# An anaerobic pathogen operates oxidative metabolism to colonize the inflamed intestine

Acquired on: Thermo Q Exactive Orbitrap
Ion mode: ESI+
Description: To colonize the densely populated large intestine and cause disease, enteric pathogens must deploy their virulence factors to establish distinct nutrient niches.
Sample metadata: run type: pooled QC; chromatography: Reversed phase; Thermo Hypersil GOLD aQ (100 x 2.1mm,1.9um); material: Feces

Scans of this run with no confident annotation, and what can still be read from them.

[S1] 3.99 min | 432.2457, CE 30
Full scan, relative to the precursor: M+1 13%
#1 mz 70.065; relInt 8; id C4H8N+
#2 mz 72.081; relInt 5; id C4H10N+
#3 mz 84.045; relInt 3; id C4H6NO+
#4 mz 84.081; relInt 7; id C5H10N+
#5 mz 86.097; relInt 11; id C5H12N+
#6 mz 110.071; relInt 5; id C5H8N3+
#7 mz 116.071; relInt 4; id C5H10NO2+
#8 mz 129.103; relInt 3; id C6H13N2O+
#9 mz 130.087; relInt 2; id C6H12NO2+
#10 mz 147.113; relInt 2; id C6H15N2O2+
#11 mz 173.093; relInt 2; id C7H13N2O3+
#12 mz 175.120; relInt 2; id C6H15N4O2+
#13 mz 186.088; relInt 4; id C7H12N3O3+
#14 mz 186.125; relInt 3
#15 mz 188.103; relInt 2; id C7H14N3O3+
#16 mz 204.099; relInt 2; id C7H14N3O4+
#17 mz 214.119; relInt 2; id C9H16N3O3+
#18 mz 226.131; relInt 5; id C9H16N5O2+
#19 mz 230.078; relInt 2; id C8H12N3O5+
#20 mz 230.114; relInt 2; id C9H16N3O4+
#21 mz 271.177; relInt 4; id C12H23N4O3+
#22 mz 301.151; relInt 16; id C12H21N4O5+
#23 mz 317.183; relInt 9; id C13H25N4O5+
#24 mz 319.161; relInt 6; id C12H23N4O6+
#25 mz 341.220; relInt 3
#26 mz 386.241; relInt 3; id C17H32N5O5+ (CH2O2 lost)
#27 mz 387.225; relInt 20; id C17H31N4O6+ (CH3NO lost)
#28 mz 432.246; relInt 100; id precursor
Result: Ion formula probably C18H34N5O7+.

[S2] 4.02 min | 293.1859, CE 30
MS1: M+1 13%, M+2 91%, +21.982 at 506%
#1 mz 56.050; relInt 20; id C3H6N+
#2 mz 58.065; relInt 5; id C3H8N+
#3 mz 60.045; relInt 5; id C2H6NO+
#4 mz 70.065; relInt 28; id C4H8N+
#5 mz 72.081; relInt 7; id C4H10N+
#6 mz 74.060; relInt 44; id C3H8NO+
#7 mz 84.045; relInt 27; id C4H6NO+
#8 mz 84.081; relInt 60; id C5H10N+
#9 mz 86.097; relInt 12; id C5H12N+
#10 mz 102.055; relInt 7; id C4H8NO2+
#11 mz 110.071; relInt 4
#12 mz 112.086; relInt 3
#13 mz 115.086; relInt 3; id C5H11N2O+
#14 mz 120.081; relInt 17; id C8H10N+
#15 mz 122.096; relInt 12; id C8H12N+
#16 mz 128.070; relInt 4; id C6H10NO2+
#17 mz 129.102; relInt 19; id C6H13N2O+
#18 mz 130.086; relInt 22; id C6H12NO2+
#19 mz 136.076; relInt 8; id C8H10NO+
#20 mz 147.044; relInt 5; id C9H7O2+
#21 mz 147.113; relInt 11; id C6H15N2O2+
#22 mz 181.097; relInt 3; id C9H13N2O2+
#23 mz 203.118; relInt 5; id C12H15N2O+ (C4H10O2 lost)
#24 mz 209.821; relInt 3
#25 mz 221.128; relInt 6; id C12H17N2O2+ (C4H8O lost)
#26 mz 275.150; relInt 7
#27 mz 287.151; relInt 12
#28 mz 293.186; relInt 100; id precursor
Result: Ion formula probably C16H25N2O3+.

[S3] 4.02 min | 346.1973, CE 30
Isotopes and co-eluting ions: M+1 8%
#1 mz 50.928; relInt 4
#2 mz 55.055; relInt 5; id C4H7+
#3 mz 56.050; relInt 4
#4 mz 60.045; relInt 6; id C2H6NO+
#5 mz 70.029; relInt 4; id C3H4NO+
#6 mz 70.065; relInt 26; id C4H8N+
#7 mz 72.081; relInt 84; id C4H10N+
#8 mz 74.060; relInt 6; id C3H8NO+
#9 mz 84.045; relInt 7; id C4H6NO+
#10 mz 84.081; relInt 27; id C5H10N+
#11 mz 86.097; relInt 100; id C5H12N+
#12 mz 88.040; relInt 5; id C3H6NO2+
#13 mz 110.072; relInt 11; id C5H8N3+
#14 mz 116.071; relInt 11; id C5H10NO2+
#15 mz 120.081; relInt 6; id C8H10N+
#16 mz 129.102; relInt 6; id C6H13N2O+
#17 mz 130.087; relInt 5; id C6H12NO2+
#18 mz 134.045; relInt 4; id C4H8NO4+
#19 mz 185.165; relInt 81; id C10H21N2O+
#20 mz 201.087; relInt 6; id C8H13N2O4+
#21 mz 213.160; relInt 76; id C11H21N2O2+
#22 mz 247.129; relInt 24; id C10H19N2O5+ (C5H9NO lost)
#23 mz 267.737; relInt 4
#24 mz 280.826; relInt 4
Result: Likely formula C15H27N3O6 ([M+H]+, ion C15H28N3O6+). Class: Polypeptides.
Structure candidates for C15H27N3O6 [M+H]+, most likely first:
Val-Leu-Asp, CC(C)CC(NC(=O)C(N)C(C)C)C(=O)NC(CC(=O)O)C(=O)O 0.11
Val-Ile-Asp, CCC(C)C(NC(=O)C(N)C(C)C)C(=O)NC(CC(=O)O)C(=O)O 0.05
Leu-Val-Asp, CC(C)CC(N)C(=O)NC(C(=O)NC(CC(=O)O)C(=O)O)C(C)C 0.03
none of these 0.81

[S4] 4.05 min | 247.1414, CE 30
#1 mz 56.050; relInt 3
#2 mz 69.070; relInt 8; id C5H9+
#3 mz 70.029; relInt 4; id C3H4NO+
#4 mz 70.065; relInt 16; id C4H8N+
#5 mz 84.081; relInt 5; id C5H10N+
#6 mz 86.097; relInt 89; id C5H12N+
#7 mz 88.040; relInt 62; id C3H6NO2+
#8 mz 98.024; relInt 4
#9 mz 104.053; relInt 4
#10 mz 110.024; relInt 8; id C5H4NO2+
#11 mz 112.087; relInt 9; id C5H10N3+
#12 mz 113.107; relInt 3
#13 mz 116.071; relInt 6; id C5H10NO2+
#14 mz 120.080; relInt 3
#15 mz 132.102; relInt 100; id C6H14NO2+
#16 mz 138.091; relInt 3
#17 mz 141.102; relInt 30; id C7H13N2O+
#18 mz 156.102; relInt 4; id C8H14NO2+ (CH5N3O2 lost)
#19 mz 166.086; relInt 27
#20 mz 183.113; relInt 15
#21 mz 184.097; relInt 7
#22 mz 187.108; relInt 30; id C8H15N2O3+ (CH4N2O lost)
#23 mz 201.123; relInt 94
#24 mz 210.254; relInt 3
#25 mz 211.108; relInt 3
#26 mz 212.069; relInt 3
#27 mz 212.092; relInt 42
#28 mz 229.119; relInt 29
Result: Likely formula C9H18N4O4 ([M+H]+, ion C9H19N4O4+). Class: Carboxylic acids and derivatives. The spectrum may be mixed.

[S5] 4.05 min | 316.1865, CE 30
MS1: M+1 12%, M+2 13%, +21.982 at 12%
#1 mz 56.050; relInt 5; id C3H6N+
#2 mz 60.045; relInt 6; id C2H6NO+
#3 mz 70.065; relInt 100; id C4H8N+
#4 mz 72.081; relInt 19; id C4H10N+
#5 mz 74.060; relInt 6; id C3H8NO+
#6 mz 84.045; relInt 10; id C4H6NO+
#7 mz 84.081; relInt 32; id C5H10N+
#8 mz 86.097; relInt 46; id C5H12N+
#9 mz 90.056; relInt 5
#10 mz 101.071; relInt 6; id C4H9N2O+
#11 mz 109.028; relInt 7; id C6H5O2+
#12 mz 110.072; relInt 8; id C5H8N3+
#13 mz 114.067; relInt 17; id C4H8N3O+
#14 mz 115.070; relInt 8
#15 mz 116.071; relInt 30; id C5H10NO2+
#16 mz 120.081; relInt 10; id C8H10N+
#17 mz 129.102; relInt 13; id C6H13N2O+
#18 mz 130.086; relInt 6; id C6H12NO2+
#19 mz 173.129; relInt 15; id C8H17N2O2+
#20 mz 183.149; relInt 12; id C10H19N2O+
#21 mz 184.097; relInt 32; id C9H14NO3+
#22 mz 201.124; relInt 7; id C9H17N2O3+
#23 mz 203.103; relInt 86; id C8H15N2O4+
#24 mz 211.144; relInt 21; id C11H19N2O2+
#25 mz 244.092; relInt 6; id C9H14N3O5+ (C5H12 lost)
#26 mz 253.096; relInt 6
#27 mz 257.104; relInt 6
#28 mz 316.187; relInt 71; id precursor
Result: [M+H]+ of C14H25N3O5; a weak lead is Ile-Pro-Ser, CCC(C)C(N)C(=O)N1CCCC1C(=O)NC(CO)C(=O)O or something close to it.

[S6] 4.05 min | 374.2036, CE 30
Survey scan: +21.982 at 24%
#1 mz 60.045; relInt 19; id C2H6NO+
#2 mz 70.065; relInt 80; id C4H8N+
#3 mz 72.081; relInt 32; id C4H10N+
#4 mz 84.045; relInt 38; id C4H6NO+
#5 mz 84.081; relInt 78; id C5H10N+
#6 mz 86.097; relInt 84; id C5H12N+
#7 mz 87.056; relInt 44; id C3H7N2O+
#8 mz 102.055; relInt 25; id C4H8NO2+
#9 mz 110.071; relInt 26; id C5H8N3+
#10 mz 116.071; relInt 52; id C5H10NO2+
#11 mz 129.102; relInt 31; id C6H13N2O+
#12 mz 130.086; relInt 61; id C6H12NO2+
#13 mz 132.077; relInt 54; id C4H10N3O2+
#14 mz 136.076; relInt 31; id C8H10NO+
#15 mz 147.113; relInt 20; id C6H15N2O2+
#16 mz 184.072; relInt 15; id C7H10N3O3+
#17 mz 200.139; relInt 53; id C9H18N3O2+
#18 mz 209.056; relInt 14
#19 mz 215.140; relInt 16; id C10H19N2O3+
#20 mz 216.140; relInt 16
#21 mz 226.082; relInt 36; id C9H12N3O4+
#22 mz 228.133; relInt 24; id C10H18N3O3+
#23 mz 243.109; relInt 100; id C9H15N4O4+
#24 mz 277.118; relInt 22; id C14H17N2O4+ (CH11N3O2 lost)
#25 mz 285.154; relInt 21
#26 mz 294.144; relInt 16
#27 mz 340.151; relInt 38
#28 mz 357.177; relInt 21; id C15H25N4O6+ (NH3 lost)
Result: [M+H]+ of C15H27N5O6; a weak lead is Gln-Asn-Leu, CC(C)CC(NC(=O)C(CC(N)=O)NC(=O)C(N)CCC(N)=O)C(=O)O or something close to it.

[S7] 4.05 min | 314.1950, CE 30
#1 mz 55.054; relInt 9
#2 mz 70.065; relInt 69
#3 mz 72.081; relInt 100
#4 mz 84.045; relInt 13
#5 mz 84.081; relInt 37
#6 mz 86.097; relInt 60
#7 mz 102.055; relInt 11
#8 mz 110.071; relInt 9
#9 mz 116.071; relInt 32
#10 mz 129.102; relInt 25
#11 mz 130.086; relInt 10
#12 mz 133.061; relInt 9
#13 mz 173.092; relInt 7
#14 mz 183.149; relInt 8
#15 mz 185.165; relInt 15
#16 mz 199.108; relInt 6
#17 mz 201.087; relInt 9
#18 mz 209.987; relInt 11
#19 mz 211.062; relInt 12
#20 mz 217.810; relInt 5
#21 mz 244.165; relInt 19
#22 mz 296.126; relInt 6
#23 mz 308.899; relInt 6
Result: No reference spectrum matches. No confident formula. Fragments with one fitting formula: 130.086 C6H12NO2+, 129.102 C6H13N2O+, 116.071 C5H10NO2+, 110.071 C5H8N3+, 102.055 C4H8NO2+, 86.097 C5H12N+, 84.081 C5H10N+, 84.045 C4H6NO+, 72.081 C4H10N+, 70.065 C4H8N+, 55.054 C4H7+. The spectrum may be mixed.

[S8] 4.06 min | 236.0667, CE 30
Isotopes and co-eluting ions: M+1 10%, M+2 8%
#1 mz 53.050; relInt 1
#2 mz 59.014; relInt 1
#3 mz 59.017; relInt 1
#4 mz 70.029; relInt 1
#5 mz 70.065; relInt 5
#6 mz 72.081; relInt 4
#7 mz 84.045; relInt 1; id C4H6NO+
#8 mz 84.081; relInt 3
#9 mz 86.097; relInt 7
#10 mz 116.070; relInt 1
#11 mz 129.102; relInt 2
#12 mz 130.086; relInt 1
#13 mz 147.113; relInt 1
#14 mz 149.837; relInt 1
#15 mz 156.077; relInt 1
#16 mz 162.066; relInt 7; id C8H8N3O+ (C2H2O3 lost)
#17 mz 166.050; relInt 1; id C8H8NO3+ (C2H2N2O lost)
#18 mz 190.061; relInt 12; id C9H8N3O2+ (CH2O2 lost)
#19 mz 201.124; relInt 4
#20 mz 218.056; relInt 18; id C10H8N3O3+ (H2O lost)
#21 mz 218.093; relInt 1
#22 mz 236.067; relInt 100; id precursor
Result: Likely formula C10H9N3O4 ([M+H]+, ion C10H10N3O4+).

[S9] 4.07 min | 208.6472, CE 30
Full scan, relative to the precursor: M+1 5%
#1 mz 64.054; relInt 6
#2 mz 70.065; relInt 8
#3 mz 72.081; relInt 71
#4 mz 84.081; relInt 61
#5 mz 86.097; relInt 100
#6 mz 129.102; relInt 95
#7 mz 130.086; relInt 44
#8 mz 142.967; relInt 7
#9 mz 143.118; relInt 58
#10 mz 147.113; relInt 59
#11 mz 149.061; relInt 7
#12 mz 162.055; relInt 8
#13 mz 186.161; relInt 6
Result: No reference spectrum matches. No confident formula.

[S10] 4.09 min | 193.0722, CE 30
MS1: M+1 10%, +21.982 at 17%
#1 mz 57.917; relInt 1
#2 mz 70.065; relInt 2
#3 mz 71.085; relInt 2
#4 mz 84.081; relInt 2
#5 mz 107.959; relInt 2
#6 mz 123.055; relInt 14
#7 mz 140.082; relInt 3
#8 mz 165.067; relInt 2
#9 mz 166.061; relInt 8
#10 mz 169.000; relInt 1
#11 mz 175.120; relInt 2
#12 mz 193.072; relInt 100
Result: Composition C7H14NO3S+; not identified further. What was isolated is the M+1 isotope of that ion.

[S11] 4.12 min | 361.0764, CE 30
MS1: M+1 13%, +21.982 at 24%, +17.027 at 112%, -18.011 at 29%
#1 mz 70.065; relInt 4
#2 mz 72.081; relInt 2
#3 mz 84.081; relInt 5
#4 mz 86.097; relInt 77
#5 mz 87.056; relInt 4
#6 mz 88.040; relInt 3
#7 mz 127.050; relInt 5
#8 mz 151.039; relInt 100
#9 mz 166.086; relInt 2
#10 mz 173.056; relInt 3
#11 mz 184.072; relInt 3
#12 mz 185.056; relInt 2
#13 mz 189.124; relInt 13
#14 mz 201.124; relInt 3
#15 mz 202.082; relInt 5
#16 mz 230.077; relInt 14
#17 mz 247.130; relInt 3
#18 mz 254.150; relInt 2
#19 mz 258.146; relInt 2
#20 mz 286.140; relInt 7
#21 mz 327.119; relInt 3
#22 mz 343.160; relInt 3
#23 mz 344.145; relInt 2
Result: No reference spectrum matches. No confident formula. Fragments with one fitting formula: 127.050 C5H7N2O2+, 86.097 C5H12N+.

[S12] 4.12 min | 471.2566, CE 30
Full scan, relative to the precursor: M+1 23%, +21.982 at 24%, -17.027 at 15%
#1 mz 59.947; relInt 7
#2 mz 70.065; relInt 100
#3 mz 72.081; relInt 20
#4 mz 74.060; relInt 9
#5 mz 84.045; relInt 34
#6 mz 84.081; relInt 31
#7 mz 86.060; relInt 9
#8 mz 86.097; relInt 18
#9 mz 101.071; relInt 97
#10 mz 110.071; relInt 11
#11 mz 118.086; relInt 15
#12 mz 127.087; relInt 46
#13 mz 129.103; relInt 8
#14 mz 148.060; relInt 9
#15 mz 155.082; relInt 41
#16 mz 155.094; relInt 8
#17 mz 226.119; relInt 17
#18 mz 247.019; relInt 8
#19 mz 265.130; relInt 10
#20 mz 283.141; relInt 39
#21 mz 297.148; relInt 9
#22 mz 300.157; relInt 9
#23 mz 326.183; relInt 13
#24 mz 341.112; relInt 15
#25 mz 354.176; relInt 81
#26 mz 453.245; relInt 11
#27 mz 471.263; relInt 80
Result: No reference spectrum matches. No confident formula. Fragments with one fitting formula: 155.082 C7H11N2O2+, 129.103 C6H13N2O+, 127.087 C6H11N2O+, 110.071 C5H8N3+, 101.071 C4H9N2O+, 86.097 C5H12N+, 86.060 C4H8NO+, 84.081 C5H10N+, 84.045 C4H6NO+, 74.060 C3H8NO+, 72.081 C4H10N+, 70.065 C4H8N+.

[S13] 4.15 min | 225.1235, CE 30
#1 mz 56.050; relInt 10; id C3H6N+
#2 mz 70.065; relInt 25; id C4H8N+
#3 mz 82.066; relInt 43; id C5H8N+
#4 mz 84.081; relInt 57; id C5H10N+
#5 mz 86.097; relInt 34; id C5H12N+
#6 mz 110.071; relInt 9
#7 mz 115.050; relInt 22; id C4H7N2O2+
#8 mz 119.050; relInt 9; id C8H7O+
#9 mz 120.081; relInt 26; id C8H10N+
#10 mz 123.044; relInt 16; id C7H7O2+
#11 mz 129.102; relInt 20; id C6H13N2O+ (C5H4O2 lost)
#12 mz 130.087; relInt 10; id C6H12NO2+ (C5H5NO lost)
#13 mz 136.076; relInt 81; id C8H10NO+ (C3H7NO2 lost)
#14 mz 143.118; relInt 28; id C7H15N2O+ (C4H2O2 lost)
#15 mz 147.044; relInt 14; id C9H7O2+ (C2H10N2O lost)
#16 mz 147.113; relInt 14
#17 mz 156.974; relInt 9
#18 mz 161.107; relInt 57; id C10H13N2+ (CH2O2 + H2O lost)
#19 mz 162.091; relInt 12; id C10H12NO+ (CH5NO2 lost)
#20 mz 165.055; relInt 58; id C9H9O3+ (C2H8N2 lost)
#21 mz 179.082; relInt 14; id C9H11N2O2+ (C2H6O lost)
#22 mz 179.118; relInt 100; id C10H15N2O+ (CH2O2 lost)
#23 mz 182.081; relInt 54; id C9H12NO3+ (C2H5N lost)
#24 mz 197.093; relInt 14; id C9H13N2O3+ (C2H4 lost)
#25 mz 201.973; relInt 14
#26 mz 207.066; relInt 9
#27 mz 210.820; relInt 10
#28 mz 225.124; relInt 84; id precursor
Result: Likely formula C11H16N2O3 ([M+H]+, ion C11H17N2O3+). The spectrum may be mixed.
Structure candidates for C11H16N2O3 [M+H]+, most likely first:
NCCNC(Cc1ccc(O)cc1)C(=O)O (in silico) 0.13
CC(N)NC(Cc1ccc(O)cc1)C(=O)O (in silico) 0.07
none of these 0.80

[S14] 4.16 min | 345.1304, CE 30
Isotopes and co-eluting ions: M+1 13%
#1 mz 70.065; relInt 1; id C4H8N+
#2 mz 84.081; relInt 1; id C5H10N+
#3 mz 86.035; relInt 1
#4 mz 86.097; relInt 1; id C5H12N+
#5 mz 111.055; relInt 1; id C5H7N2O+
#6 mz 120.045; relInt 1; id C7H6NO+
#7 mz 132.044; relInt 5; id C8H6NO+
#8 mz 134.060; relInt 1; id C8H8NO+
#9 mz 194.067; relInt 1; id C7H8N5O2+
#10 mz 232.108; relInt 1; id C12H14N3O2+
#11 mz 242.092; relInt 2; id C13H12N3O2+
#12 mz 257.110; relInt 1
#13 mz 259.119; relInt 7; id C13H15N4O2+ (C2H2N2O2 lost)
#14 mz 284.114; relInt 8; id C14H14N5O2+ (CH3NO2 lost)
#15 mz 299.124; relInt 1; id C14H15N6O2+ (CH2O2 lost)
#16 mz 301.140; relInt 1; id C14H17N6O2+ (CO2 lost)
#17 mz 302.125; relInt 8; id C14H16N5O3+ (HNCO lost)
#18 mz 327.120; relInt 7; id C15H15N6O3+ (H2O lost)
#19 mz 345.130; relInt 100; id precursor
Result: Ion formula probably C15H17N6O4+.

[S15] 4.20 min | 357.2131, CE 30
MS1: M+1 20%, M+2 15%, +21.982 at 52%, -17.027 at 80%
#1 mz 56.961; relInt 2
#2 mz 60.045; relInt 2
#3 mz 70.065; relInt 67; id C4H8N+
#4 mz 72.081; relInt 8; id C4H10N+
#5 mz 84.045; relInt 3
#6 mz 84.081; relInt 20; id C5H10N+
#7 mz 86.097; relInt 14; id C5H12N+
#8 mz 110.071; relInt 6; id C5H8N3+
#9 mz 115.086; relInt 5; id C5H11N2O+
#10 mz 116.071; relInt 5; id C5H10NO2+
#11 mz 129.102; relInt 8; id C6H13N2O+
#12 mz 130.087; relInt 3
#13 mz 136.076; relInt 4
#14 mz 143.082; relInt 4
#15 mz 147.044; relInt 3
#16 mz 169.134; relInt 2
#17 mz 180.077; relInt 16; id C8H10N3O2+
#18 mz 210.911; relInt 4
#19 mz 215.139; relInt 100; id C10H19N2O3+
#20 mz 215.163; relInt 4
#21 mz 315.165; relInt 3
#22 mz 357.217; relInt 4; id precursor
Result: [M+H]+ of C16H28N4O5; a weak lead is CC(N)C(=O)NC(C)C(=O)N1CCCC1C(=O)NC(C(=O)O)C(C)C or something close to it.
Structure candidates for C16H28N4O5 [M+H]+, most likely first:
CC(N)C(=O)NC(C)C(=O)N1CCCC1C(=O)NC(C(=O)O)C(C)C 0.65
none of these 0.35

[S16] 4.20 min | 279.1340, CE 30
#1 mz 55.055; relInt 5; id C4H7+
#2 mz 56.050; relInt 4; id C3H6N+
#3 mz 69.070; relInt 7; id C5H9+
#4 mz 70.065; relInt 29; id C4H8N+
#5 mz 72.081; relInt 17; id C4H10N+
#6 mz 74.060; relInt 5; id C3H8NO+
#7 mz 84.045; relInt 10; id C4H6NO+
#8 mz 84.081; relInt 18; id C5H10N+
#9 mz 86.061; relInt 9; id C4H8NO+
#10 mz 86.097; relInt 73; id C5H12N+
#11 mz 105.034; relInt 5; id C7H5O+
#12 mz 110.071; relInt 8
#13 mz 116.071; relInt 10; id C5H10NO2+
#14 mz 120.081; relInt 74; id C8H10N+
#15 mz 129.102; relInt 10; id C6H13N2O+
#16 mz 130.087; relInt 4
#17 mz 132.066; relInt 100; id C5H10NO3+
#18 mz 136.076; relInt 9; id C8H10NO+
#19 mz 147.113; relInt 4
#20 mz 149.024; relInt 6; id C8H5O3+
#21 mz 157.134; relInt 6
#22 mz 158.093; relInt 4
#23 mz 175.120; relInt 8
#24 mz 185.129; relInt 3
#25 mz 244.166; relInt 2
#26 mz 255.145; relInt 4
#27 mz 272.172; relInt 9
#28 mz 279.134; relInt 57; id precursor
Result: [M+H]+ of C14H18N2O4; a weak lead is NC(Cc1ccccc1)C(=O)N1CC(O)CC1C(=O)O or something close to it. The spectrum may be mixed.
Structure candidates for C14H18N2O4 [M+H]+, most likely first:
NC(Cc1ccccc1)C(=O)N1CC(O)CC1C(=O)O 0.39
none of these 0.61

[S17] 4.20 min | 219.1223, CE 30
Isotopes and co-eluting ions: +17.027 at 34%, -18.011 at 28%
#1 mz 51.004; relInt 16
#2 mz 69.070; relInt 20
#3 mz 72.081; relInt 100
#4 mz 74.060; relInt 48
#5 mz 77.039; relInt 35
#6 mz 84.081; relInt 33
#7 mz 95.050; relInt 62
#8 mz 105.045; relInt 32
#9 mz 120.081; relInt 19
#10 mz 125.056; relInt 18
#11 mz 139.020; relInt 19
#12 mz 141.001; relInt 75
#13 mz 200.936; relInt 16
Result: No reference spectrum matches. No confident formula. Fragments with one fitting formula: 120.081 C8H10N+, 84.081 C5H10N+, 77.039 C6H5+, 74.060 C3H8NO+, 72.081 C4H10N+, 69.070 C5H9+.

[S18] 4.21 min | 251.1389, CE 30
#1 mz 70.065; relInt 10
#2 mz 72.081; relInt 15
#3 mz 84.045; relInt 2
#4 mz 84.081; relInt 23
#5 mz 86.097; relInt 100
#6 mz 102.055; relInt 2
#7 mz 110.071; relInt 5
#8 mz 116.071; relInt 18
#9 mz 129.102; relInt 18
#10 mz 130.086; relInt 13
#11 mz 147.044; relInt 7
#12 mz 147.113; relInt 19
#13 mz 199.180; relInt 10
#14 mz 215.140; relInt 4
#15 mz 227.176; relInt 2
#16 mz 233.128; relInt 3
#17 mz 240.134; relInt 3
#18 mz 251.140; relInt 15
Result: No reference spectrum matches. No confident formula. Fragments with one fitting formula: 130.086 C6H12NO2+, 129.102 C6H13N2O+, 116.071 C5H10NO2+, 86.097 C5H12N+, 84.081 C5H10N+, 72.081 C4H10N+, 70.065 C4H8N+. The spectrum may be mixed.

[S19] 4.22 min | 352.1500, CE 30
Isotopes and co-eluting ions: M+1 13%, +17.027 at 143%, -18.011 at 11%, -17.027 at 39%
#1 mz 56.050; relInt 4; id C3H6N+
#2 mz 60.044; relInt 4; id C2H6NO+
#3 mz 70.065; relInt 29; id C4H8N+
#4 mz 72.081; relInt 17; id C4H10N+
#5 mz 74.060; relInt 11; id C3H8NO+
#6 mz 84.045; relInt 9; id C4H6NO+
#7 mz 84.081; relInt 31; id C5H10N+
#8 mz 86.097; relInt 24; id C5H12N+
#9 mz 88.039; relInt 4
#10 mz 90.055; relInt 5; id C3H8NO2+
#11 mz 102.055; relInt 7; id C4H8NO2+
#12 mz 110.071; relInt 6; id C5H8N3+
#13 mz 116.071; relInt 10; id C5H10NO2+
#14 mz 120.081; relInt 100; id C8H10N+
#15 mz 127.086; relInt 4
#16 mz 129.102; relInt 15; id C6H13N2O+
#17 mz 130.086; relInt 8; id C6H12NO2+
#18 mz 159.091; relInt 4
#19 mz 170.060; relInt 6; id C11H8NO+
#20 mz 191.118; relInt 5; id C11H15N2O+
#21 mz 205.083; relInt 15; id C7H13N2O5+
#22 mz 207.065; relInt 7; id C11H11O4+
#23 mz 217.098; relInt 7; id C12H13N2O2+
#24 mz 235.107; relInt 17
#25 mz 263.102; relInt 42; id C13H15N2O4+ (C3H7NO2 lost)
#26 mz 264.123; relInt 6; id C14H18NO4+ (C2H4N2O2 lost)
#27 mz 335.105; relInt 8
#28 mz 335.197; relInt 6
Result: [M+H]+ of C16H21N3O6; probably Phe-Asp-Ala, CC(NC(=O)C(CC(=O)O)NC(=O)C(N)Cc1ccccc1)C(=O)O or a near isomer.
Structure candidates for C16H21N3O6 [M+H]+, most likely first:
Phe-Asp-Ala, CC(NC(=O)C(CC(=O)O)NC(=O)C(N)Cc1ccccc1)C(=O)O 0.71
none of these 0.29
